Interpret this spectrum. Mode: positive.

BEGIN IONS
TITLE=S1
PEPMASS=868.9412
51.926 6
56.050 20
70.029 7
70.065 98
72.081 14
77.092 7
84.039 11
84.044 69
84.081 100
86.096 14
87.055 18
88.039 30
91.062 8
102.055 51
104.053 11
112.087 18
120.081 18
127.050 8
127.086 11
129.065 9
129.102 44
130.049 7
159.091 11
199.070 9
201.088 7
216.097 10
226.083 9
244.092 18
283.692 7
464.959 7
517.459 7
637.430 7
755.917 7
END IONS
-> By mass alone: 159.091 C10H11N2+, 130.049 C5H8NO3+, 129.102 C6H13N2O+, 129.065 C5H9N2O2+, 127.086 C6H11N2O+, 127.050 C5H7N2O2+, 120.081 C8H10N+, 112.087 C5H10N3+, 102.055 C4H8NO2+, 88.039 C3H6NO2+, 87.055 C3H7N2O+, 86.096 C5H12N+, 84.081 C5H10N+, 84.044 C4H6NO+, 72.081 C4H10N+, 70.065 C4H8N+, 70.029 C3H4NO+, 56.050 C3H6N+. tR 230 s.

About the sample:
Organism or sample type: Mus musculus
Mass spectrometer: Q Exactive
Material: feces
Genotype: wild type
Extract: 70% methanol
Dataset: BAAT knockout mouse metabolome
